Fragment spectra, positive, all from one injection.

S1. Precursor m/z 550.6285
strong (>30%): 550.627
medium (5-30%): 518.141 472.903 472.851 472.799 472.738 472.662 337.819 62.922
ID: Ion formula probably C38H80N+. Observed at 5011 s.

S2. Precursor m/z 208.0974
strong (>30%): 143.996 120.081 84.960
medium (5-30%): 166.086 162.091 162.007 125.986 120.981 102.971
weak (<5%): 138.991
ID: Tentatively N-acetylphenylalanine, CC(=O)NC(Cc1ccccc1)C(=O)O (C11H13NO3, [M+H]+). Some main peaks are unassigned, so the spectrum may be mixed. Observed at 5313 s.

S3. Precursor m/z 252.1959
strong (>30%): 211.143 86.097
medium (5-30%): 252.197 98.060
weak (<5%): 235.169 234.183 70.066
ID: The ion is C15H26NO2+. Some main peaks are unassigned, so the spectrum may be mixed. Observed at 4702 s.

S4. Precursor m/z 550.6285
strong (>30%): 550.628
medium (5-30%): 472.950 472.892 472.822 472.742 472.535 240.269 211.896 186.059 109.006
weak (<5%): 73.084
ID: Ion formula probably C38H80N+. Observed at 5130 s.

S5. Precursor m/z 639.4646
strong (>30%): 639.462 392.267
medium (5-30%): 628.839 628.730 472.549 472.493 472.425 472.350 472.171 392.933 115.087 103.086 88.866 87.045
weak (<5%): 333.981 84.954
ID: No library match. No confident formula. Small ions: 115.087 C5H11N2O+, 103.086 C4H11N2O+, 87.045 C4H7O2+. Observed at 4757 s.

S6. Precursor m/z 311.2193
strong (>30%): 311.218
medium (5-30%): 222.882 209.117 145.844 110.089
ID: The ion is C16H32NaO4+. Another ion of the same compound would help confirm this. Observed at 4675 s.

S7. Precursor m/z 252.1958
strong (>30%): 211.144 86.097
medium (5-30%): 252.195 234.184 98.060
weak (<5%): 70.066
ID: The ion is C15H26NO2+. Some main peaks are unassigned, so the spectrum may be mixed. Observed at 5333 s.

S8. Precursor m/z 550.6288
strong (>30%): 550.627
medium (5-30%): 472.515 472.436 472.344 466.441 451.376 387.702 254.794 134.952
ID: Ion formula probably C38H80N+. Observed at 4931 s.

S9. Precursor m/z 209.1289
strong (>30%): 209.128 [precursor] 125.071 [C6H9N2O+ (C5H8O lost)]
medium (5-30%): 167.089 153.066 [C7H9N2O2+ (C4H8 lost)] 121.084 120.081 [C8H10N+ (C3H7NO2 lost)] 102.971 91.883 84.960
weak (<5%): 163.095 153.140 [C9H17N2+ (C2O2 lost)] 106.144 95.086 [C7H11+]
ID: Ion formula probably C11H17N2O2+. Estimated probability 0.63. Observed at 5315 s.

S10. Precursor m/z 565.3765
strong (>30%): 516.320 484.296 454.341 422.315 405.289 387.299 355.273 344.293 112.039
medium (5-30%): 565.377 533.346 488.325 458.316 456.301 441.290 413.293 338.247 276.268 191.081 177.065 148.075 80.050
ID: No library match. No confident formula. Small ions: 112.039 C5H6NO2+, 80.050 C5H6N+. Observed at 4744 s.

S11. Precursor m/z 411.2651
strong (>30%): 393.249 248.200 [C16H26NO+] 164.070 [C9H10NO2+]
medium (5-30%): 411.263 [precursor] 291.252 205.769 192.137 [C12H18NO+]
ID: Ion formula probably C25H35N2O3+. Estimated probability 0.82. Observed at 4758 s.
Chance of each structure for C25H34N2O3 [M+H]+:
  CCOCC1(CCc2ccccc2)CCN(Cc2ccc(NC(=O)OC)cc2)CC1 16%
  4,7-dibenzyl-5,6-dihydroxy-1,3-dipropyl-1,3-diazepan-2-one, CCCN1C(=O)N(CCC)C(Cc2ccccc2)C(O)C(O)C1Cc1ccccc1 4%
  not listed 80%

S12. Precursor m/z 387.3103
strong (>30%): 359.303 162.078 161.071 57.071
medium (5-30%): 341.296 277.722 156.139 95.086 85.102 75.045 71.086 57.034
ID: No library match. No confident formula. Small ions: 95.086 C7H11+, 85.102 C6H13+, 75.045 C3H7O2+, 71.086 C5H11+, 57.071 C4H9+, 57.034 C3H5O+. Observed at 4690 s.

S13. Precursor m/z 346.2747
strong (>30%): 346.273 [precursor] 274.216 [C18H28NO+ (C4H8O lost)]
medium (5-30%): 328.262 [C22H34NO+ (H2O lost)] 160.938 150.055 [C8H8NO2+] 69.070 [C5H9+]
weak (<5%): 138.054 [C7H8NO2+] 57.071 [C4H9+] 53.958
ID: Likely 4-[[(E)-pentadec-4-enyl]amino]benzoic acid, CCCCCCCCCCC=CCCCNc1ccc(C(=O)O)cc1 or a close isomer (C22H35NO2, [M+H]+). Likely class: Benzene and substituted derivatives. Estimated probability 0.81. Observed at 4744 s.
Chance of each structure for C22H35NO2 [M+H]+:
  4-[[(E)-pentadec-4-enyl]amino]benzoic acid, CCCCCCCCCCC=CCCCNc1ccc(C(=O)O)cc1 81%
  not listed 19%

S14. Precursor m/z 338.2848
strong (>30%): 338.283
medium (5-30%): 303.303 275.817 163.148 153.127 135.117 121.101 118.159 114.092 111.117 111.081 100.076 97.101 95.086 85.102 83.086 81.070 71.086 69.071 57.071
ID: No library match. Ranked ion formulas (unconfirmed): C24H36N+ 0.82. Assuming C24H36N+: fragment formulas: 163.148 C12H19+, 135.117 C10H15+, 121.101 C9H13+, 111.117 C8H15+, 97.101 C7H13+, 95.086 C7H11+, 85.102 C6H13+, 83.086 C6H11+, 81.070 C6H9+, 71.086 C5H11+, 69.071 C5H9+, 57.071 C4H9+. Observed at 4905 s.

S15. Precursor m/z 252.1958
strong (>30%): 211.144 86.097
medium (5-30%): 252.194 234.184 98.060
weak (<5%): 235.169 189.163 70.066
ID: Ion formula probably C15H26NO2+. Some main peaks are unassigned, so the spectrum may be mixed. Observed at 5367 s.

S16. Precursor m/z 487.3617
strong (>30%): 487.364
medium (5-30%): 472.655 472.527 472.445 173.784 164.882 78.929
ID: The ion is C25H52NaO7+. Another ion of the same compound would help confirm this. Observed at 4697 s.

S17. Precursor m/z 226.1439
strong (>30%): 226.143 [precursor] 208.133 [C12H18NO2+ (H2O lost)]
medium (5-30%): 185.128 138.091 [C8H12NO+ (C4H8O2 lost)] 131.051 117.980 93.084 91.877 88.894 86.097 [C5H12N+] 71.050 [C4H7O+] 50.070
ID: C12H20NO3+; most likely C12H19NO3 as [M+H]+. No structure assigned. Estimated probability 0.75. Observed at 5344 s.

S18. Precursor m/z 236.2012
strong (>30%): 236.200 [precursor]
medium (5-30%): 218.090 195.112 107.049 [C7H7O+] 96.045 [C5H6NO+] 85.102 [C6H13+] 57.071 [C4H9+]
weak (<5%): 126.092 [C7H12NO+] 95.086 [C7H11+] 87.025 85.957 69.996
ID: Ion formula probably C15H26NO+. Estimated probability 0.83. Observed at 4682 s.

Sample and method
Organism: Streptomyces coelicolor
Acquired on: Diones UltiMate 3000
Preparation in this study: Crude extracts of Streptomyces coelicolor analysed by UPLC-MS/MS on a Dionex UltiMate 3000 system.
Dataset: Streptomyces data August 2019
Keywords: Streptomyces
